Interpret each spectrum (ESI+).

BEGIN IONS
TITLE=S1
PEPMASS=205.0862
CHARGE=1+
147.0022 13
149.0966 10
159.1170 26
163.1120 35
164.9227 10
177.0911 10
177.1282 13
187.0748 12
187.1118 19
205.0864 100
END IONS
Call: Ion formula probably C12H13O3+. This scan alone may not settle the call. Retention 15.9 min.

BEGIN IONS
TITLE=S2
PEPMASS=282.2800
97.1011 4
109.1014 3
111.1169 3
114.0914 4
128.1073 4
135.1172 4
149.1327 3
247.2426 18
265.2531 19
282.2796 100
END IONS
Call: A weak lead: FA 18:1 amide, C18H35NO, [M+H]+. Estimated probability 0.61. Retention 13.8 min.
Fragment ions: 97.1011: C7H13+; 109.1014: C8H13+; 111.1169: C8H15+; 114.0914: C6H12NO+; 128.1073: C7H14NO+; 135.1172: C10H15+; 149.1327: C11H17+; 247.2426: C18H31+; 265.2531: C18H33O+; 282.2796: C18H36NO+ precursor

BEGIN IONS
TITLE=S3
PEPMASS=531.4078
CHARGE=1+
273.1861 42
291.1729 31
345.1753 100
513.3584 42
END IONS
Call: Ion formula probably C30H59O5S+. This scan alone may not settle the call. Some main peaks are unassigned, so the spectrum may be mixed. Retention 16.4 min.

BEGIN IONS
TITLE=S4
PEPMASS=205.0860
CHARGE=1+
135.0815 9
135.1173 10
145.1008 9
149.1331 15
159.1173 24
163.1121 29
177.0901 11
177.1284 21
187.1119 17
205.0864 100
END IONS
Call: Ion formula probably C12H13O3+. This scan alone may not settle the call. Retention 15.5 min.

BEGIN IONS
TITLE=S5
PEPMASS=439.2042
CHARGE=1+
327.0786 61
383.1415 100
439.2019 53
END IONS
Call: Ion C26H32O4P+, likely [M+H]+ of C26H31O4P; structure open. Estimated probability 0.77. Retention 15.1 min.
Fragment ions: 327.0786: C18H16O4P+; 383.1415: C22H24O4P+; 439.2019: C26H32O4P+ precursor
Possible structures for C26H31O4P [M+H]+ (probability): bis(4-tert-butylphenyl) phenyl phosphate, CC(C)(C)c1ccc(OP(=O)(Oc2ccccc2)Oc2ccc(C(C)(C)C)cc2)cc1, p=0.30; bis(2-tert-butylphenyl) phenyl phosphate, CC(C)(C)c1ccccc1OP(=O)(Oc1ccccc1)Oc1ccccc1C(C)(C)C, p=0.12; (2,4-ditert-butylphenyl) diphenyl phosphate, CC(C)(C)c1ccc(OP(=O)(Oc2ccccc2)Oc2ccccc2)c(C(C)(C)C)c1, p=0.03; not listed, p=0.55

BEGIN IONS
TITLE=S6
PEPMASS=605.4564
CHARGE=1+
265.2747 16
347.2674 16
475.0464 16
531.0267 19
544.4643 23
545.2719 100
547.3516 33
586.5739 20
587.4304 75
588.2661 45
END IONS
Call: Ion formula probably C32H65N2O6S+. This ion alone may not settle the call. Retention 16.7 min.

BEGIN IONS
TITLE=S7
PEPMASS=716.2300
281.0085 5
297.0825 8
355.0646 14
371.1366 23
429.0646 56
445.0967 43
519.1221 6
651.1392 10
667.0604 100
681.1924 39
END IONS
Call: Reads as siloxane background ion. This scan alone may not settle the call. Estimated probability 0.93. Retention 15.0 min.

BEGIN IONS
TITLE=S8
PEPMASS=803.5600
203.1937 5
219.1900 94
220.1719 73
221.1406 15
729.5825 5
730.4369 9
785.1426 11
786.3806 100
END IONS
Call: Ion formula probably C48H73N4O6+. What was isolated is the M+2 isotope of that ion. Retention 14.2 min.

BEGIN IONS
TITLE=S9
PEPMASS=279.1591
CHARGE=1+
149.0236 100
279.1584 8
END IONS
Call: Ion C16H23O4+, likely [M+H]+ of C16H22O4; structure open. Class: Benzene and substituted derivatives. Estimated probability 0.79. Retention 16.6 min.
Fragment ions: 149.0236: C8H5O3+; 279.1584: C16H23O4+ precursor
Possible structures for C16H22O4 [M+H]+ (probability): Dibutyl phthalate, CCCCOC(=O)c1ccccc1C(=O)OCCCC, p=0.30; Diisobutyl phthalate, CC(C)COC(=O)c1ccccc1C(=O)OCC(C)C, p=0.06; Octyl hydrogen phthalate, CCCCCCCCOC(=O)c1ccccc1C(=O)O, p=0.06; not listed, p=0.58

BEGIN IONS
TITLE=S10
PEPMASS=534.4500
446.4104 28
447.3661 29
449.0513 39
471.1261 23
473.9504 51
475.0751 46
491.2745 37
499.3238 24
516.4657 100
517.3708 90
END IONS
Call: Ion formula probably C33H60NO4+. This scan alone may not settle the call. Some main peaks are unassigned, so the spectrum may be mixed. Retention 15.5 min.

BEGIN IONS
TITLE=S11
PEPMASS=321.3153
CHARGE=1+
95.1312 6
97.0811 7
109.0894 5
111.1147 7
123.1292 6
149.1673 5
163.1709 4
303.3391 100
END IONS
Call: Ion formula probably C22H41O+. This ion alone may not settle the call. Some main peaks are unassigned, so the spectrum may be mixed. Retention 13.9 min.

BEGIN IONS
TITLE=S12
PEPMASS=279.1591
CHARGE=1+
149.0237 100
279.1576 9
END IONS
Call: Ion C16H23O4+, likely [M+H]+ of C16H22O4; structure open. Estimated probability 0.88. Retention 15.4 min.
Fragment ions: 149.0237: C8H5O3+; 279.1576: C16H23O4+ precursor
Possible structures for C16H22O4 [M+H]+ (probability): Dibutyl phthalate, CCCCOC(=O)c1ccccc1C(=O)OCCCC, p=0.25; Diisobutyl phthalate, CC(C)COC(=O)c1ccccc1C(=O)OCC(C)C, p=0.06; Octyl hydrogen phthalate, CCCCCCCCOC(=O)c1ccccc1C(=O)O, p=0.05; not listed, p=0.64

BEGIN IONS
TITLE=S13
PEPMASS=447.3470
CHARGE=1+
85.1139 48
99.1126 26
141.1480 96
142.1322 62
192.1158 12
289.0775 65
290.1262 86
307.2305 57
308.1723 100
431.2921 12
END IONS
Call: Ion formula probably C28H47O4+. Some main peaks are unassigned, so the spectrum may be mixed. Retention 14.6 min.

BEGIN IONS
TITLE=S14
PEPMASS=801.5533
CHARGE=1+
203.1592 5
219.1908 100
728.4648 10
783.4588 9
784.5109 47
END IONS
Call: Ion formula probably C48H73N4O6+. This scan alone may not settle the call. Some main peaks are unassigned, so the spectrum may be mixed. Retention 14.2 min.

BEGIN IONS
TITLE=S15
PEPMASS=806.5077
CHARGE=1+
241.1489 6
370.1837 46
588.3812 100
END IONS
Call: Ion C48H69N3NaO6+, likely [M+Na]+ of C48H69N3O6; structure open. Class: Benzene and substituted derivatives. This scan alone may not settle the call. Estimated probability 0.75. Retention 14.4 min.
Possible structures for C48H69N3O6 [M+Na]+ (probability): Irganox 3114, CC(C)(C)c1cc(Cn2c(=O)n(Cc3cc(C(C)(C)C)c(O)c(C(C)(C)C)c3)c(=O)n(Cc3cc(C(C)(C)C)c(O)c(C(C)(C)C)c3)c2=O)cc(C(C)(C)C)c1O, p=0.30; not listed, p=0.70

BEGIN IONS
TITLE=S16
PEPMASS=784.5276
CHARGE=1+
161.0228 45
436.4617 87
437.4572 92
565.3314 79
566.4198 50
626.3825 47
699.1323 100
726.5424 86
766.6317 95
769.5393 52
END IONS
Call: Ion formula probably C48H70N3O6+. This ion alone may not settle the call. Retention 14.2 min.

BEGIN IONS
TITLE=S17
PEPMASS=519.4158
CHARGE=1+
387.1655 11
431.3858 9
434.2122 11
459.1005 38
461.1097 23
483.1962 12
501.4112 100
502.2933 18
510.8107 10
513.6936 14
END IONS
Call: Ion formula probably C31H55N2O4+. This scan alone may not settle the call. Retention 16.1 min.

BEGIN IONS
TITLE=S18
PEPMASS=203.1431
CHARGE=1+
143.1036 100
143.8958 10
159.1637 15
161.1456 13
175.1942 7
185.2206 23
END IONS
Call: Ion formula probably C14H19O+. This scan alone may not settle the call. Some main peaks are unassigned, so the spectrum may be mixed. Retention 14.4 min.

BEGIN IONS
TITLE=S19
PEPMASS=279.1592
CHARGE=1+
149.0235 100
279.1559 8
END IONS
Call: Tentatively Dibutyl phthalate, CCCCOC(=O)c1ccccc1C(=O)OCCCC or a related isomer (C16H22O4, [M+H]+). Estimated probability 0.52. Retention 14.6 min.
Fragment ions: 149.0235: C8H5O3+
Possible structures for C16H22O4 [M+H]+ (probability): Dibutyl phthalate, CCCCOC(=O)c1ccccc1C(=O)OCCCC, p=0.52; Diisobutyl phthalate, CC(C)COC(=O)c1ccccc1C(=O)OCC(C)C, p=0.05; Octyl hydrogen phthalate, CCCCCCCCOC(=O)c1ccccc1C(=O)O, p=0.04; not listed, p=0.39

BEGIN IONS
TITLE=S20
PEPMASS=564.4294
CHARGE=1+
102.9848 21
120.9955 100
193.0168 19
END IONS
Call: Ion C30H62NO6S+, likely [M+NH4]+ of C30H58O6S; structure open. Estimated probability 0.83. Retention 16.7 min.
Fragment ions: 102.9848: C3H3O2S+; 120.9955: C3H5O3S+; 193.0168: C6H9O5S+
Possible structures for C30H58O6S [M+NH4]+ (probability): Propanoic acid, 3,3'-sulfonylbis-, didodecyl ester, CCCCCCCCCCCCOC(=O)CCS(=O)(=O)CCC(=O)OCCCCCCCCCCCC, p=0.46; not listed, p=0.54

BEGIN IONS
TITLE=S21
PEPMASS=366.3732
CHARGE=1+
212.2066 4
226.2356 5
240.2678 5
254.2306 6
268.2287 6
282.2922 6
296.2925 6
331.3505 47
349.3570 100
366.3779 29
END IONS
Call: Ion formula probably C24H48NO+. This scan alone may not settle the call. Some main peaks are unassigned, so the spectrum may be mixed. Retention 16.3 min.

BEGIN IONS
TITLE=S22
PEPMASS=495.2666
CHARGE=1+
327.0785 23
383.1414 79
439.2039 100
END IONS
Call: Tentatively tris(4-tert-butylphenyl) phosphate, CC(C)(C)c1ccc(OP(=O)(Oc2ccc(C(C)(C)C)cc2)Oc2ccc(C(C)(C)C)cc2)cc1 (C30H39O4P, [M+H]+). Class: Organic phosphoric acids and derivatives. Estimated probability 0.53. Retention 15.0 min.
Fragment ions: 327.0785: C18H16O4P+; 383.1414: C22H24O4P+; 439.2039: C26H32O4P+
Possible structures for C30H39O4P [M+H]+ (probability): tris(4-tert-butylphenyl) phosphate, CC(C)(C)c1ccc(OP(=O)(Oc2ccc(C(C)(C)C)cc2)Oc2ccc(C(C)(C)C)cc2)cc1, p=0.53; Tris(tert-butylphenyl) phosphate, CC(C)(C)c1ccccc1OP(=O)(Oc1ccccc1C(C)(C)C)Oc1ccccc1C(C)(C)C, p=0.09; tris[4-(2-methylpropyl)phenyl] phosphate, CC(C)Cc1ccc(OP(=O)(Oc2ccc(CC(C)C)cc2)Oc2ccc(CC(C)C)cc2)cc1, p=0.06; not listed, p=0.32

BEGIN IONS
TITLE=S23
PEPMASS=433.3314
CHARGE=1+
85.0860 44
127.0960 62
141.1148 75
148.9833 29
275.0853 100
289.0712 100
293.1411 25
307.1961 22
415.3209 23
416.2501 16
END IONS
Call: Ion formula probably C27H45O4+. This scan alone may not settle the call. Some main peaks are unassigned, so the spectrum may be mixed. Retention 15.6 min.

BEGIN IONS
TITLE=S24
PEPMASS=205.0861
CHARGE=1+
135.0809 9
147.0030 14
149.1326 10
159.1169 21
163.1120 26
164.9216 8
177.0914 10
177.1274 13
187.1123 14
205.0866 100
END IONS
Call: Ion formula probably C12H13O3+. This scan alone may not settle the call. Retention 14.9 min.

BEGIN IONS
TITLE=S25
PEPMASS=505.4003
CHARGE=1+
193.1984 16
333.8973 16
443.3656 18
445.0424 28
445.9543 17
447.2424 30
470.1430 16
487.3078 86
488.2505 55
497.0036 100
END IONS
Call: Ion formula probably C30H53N2O4+. This scan alone may not settle the call. Some main peaks are unassigned, so the spectrum may be mixed. Retention 15.8 min.

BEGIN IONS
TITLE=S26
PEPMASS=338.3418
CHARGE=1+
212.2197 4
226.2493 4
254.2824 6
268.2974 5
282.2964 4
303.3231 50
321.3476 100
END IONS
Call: Ion formula probably C22H44NO+. This scan alone may not settle the call. Some main peaks are unassigned, so the spectrum may be mixed. Retention 13.9 min.

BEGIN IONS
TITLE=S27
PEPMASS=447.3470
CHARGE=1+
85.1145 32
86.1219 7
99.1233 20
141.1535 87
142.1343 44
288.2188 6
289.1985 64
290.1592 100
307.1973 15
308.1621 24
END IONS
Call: Composition C28H47O4+; not identified further. This scan alone may not settle the call. Some main peaks are unassigned, so the spectrum may be mixed. Retention 15.3 min.

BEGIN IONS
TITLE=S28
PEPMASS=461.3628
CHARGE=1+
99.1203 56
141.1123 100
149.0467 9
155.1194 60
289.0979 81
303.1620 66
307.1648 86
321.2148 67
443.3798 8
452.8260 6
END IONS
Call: Composition C29H49O4+; not identified further. This scan alone may not settle the call. Some main peaks are unassigned, so the spectrum may be mixed. Retention 15.7 min.

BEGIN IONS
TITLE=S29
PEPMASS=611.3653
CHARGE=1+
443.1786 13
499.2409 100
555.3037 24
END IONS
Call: Ion formula probably C40H52O3P+. Class: Benzene and substituted derivatives. Estimated probability 0.66. Retention 16.3 min.
Fragment ions: 443.1786: C28H28O3P+; 499.2409: C32H36O3P+; 555.3037: C36H44O3P+
Possible structures for C40H51O3P [M+H]+ (probability): CC(C)(C)c1ccc(OP(Oc2ccc(-c3ccccc3)cc2)Oc2ccc(C(C)(C)C)cc2C(C)(C)C)c(C(C)(C)C)c1 (in silico), p=0.10; not listed, p=0.90

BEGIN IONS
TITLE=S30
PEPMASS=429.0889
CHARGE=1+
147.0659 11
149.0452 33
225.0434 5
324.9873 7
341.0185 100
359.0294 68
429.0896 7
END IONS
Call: Reads as siloxane background ion. Estimated probability 0.95. Retention 16.3 min.

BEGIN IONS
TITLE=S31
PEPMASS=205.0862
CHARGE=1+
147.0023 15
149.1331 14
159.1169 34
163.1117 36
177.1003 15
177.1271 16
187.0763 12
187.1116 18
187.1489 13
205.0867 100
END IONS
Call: Composition C12H13O3+; not identified further. This scan alone may not settle the call. Retention 14.0 min.

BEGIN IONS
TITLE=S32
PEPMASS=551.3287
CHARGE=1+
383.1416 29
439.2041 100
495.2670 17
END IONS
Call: Tentatively bis(2,4-ditert-butylphenyl) phenyl phosphate, CC(C)(C)c1ccc(OP(=O)(Oc2ccccc2)Oc2ccc(C(C)(C)C)cc2C(C)(C)C)c(C(C)(C)C)c1 (C34H47O4P, [M+H]+). Class: Organic phosphoric acids and derivatives. Estimated probability 0.55. Retention 15.0 min.
Fragment ions: 383.1416: C22H24O4P+; 439.2041: C26H32O4P+; 495.2670: C30H40O4P+
Possible structures for C34H47O4P [M+H]+ (probability): bis(2,4-ditert-butylphenyl) phenyl phosphate, CC(C)(C)c1ccc(OP(=O)(Oc2ccccc2)Oc2ccc(C(C)(C)C)cc2C(C)(C)C)c(C(C)(C)C)c1, p=0.55; not listed, p=0.45

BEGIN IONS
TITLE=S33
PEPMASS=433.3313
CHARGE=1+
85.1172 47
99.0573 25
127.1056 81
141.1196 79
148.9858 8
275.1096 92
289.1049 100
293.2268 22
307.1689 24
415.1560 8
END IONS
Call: Ion formula probably C27H45O4+. This scan alone may not settle the call. Some main peaks are unassigned, so the spectrum may be mixed. Retention 14.3 min.

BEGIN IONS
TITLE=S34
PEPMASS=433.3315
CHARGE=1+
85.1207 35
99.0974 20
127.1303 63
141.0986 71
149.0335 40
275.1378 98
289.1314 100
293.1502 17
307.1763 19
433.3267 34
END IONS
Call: Ion formula probably C27H45O4+. This scan alone may not settle the call. Some main peaks are unassigned, so the spectrum may be mixed. Retention 15.2 min.

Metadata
Mass spectrometer: LTQ Velos ETD
Method: LC-MS/MS lipidomics, positive mode
Run type: pooled QC
Dataset: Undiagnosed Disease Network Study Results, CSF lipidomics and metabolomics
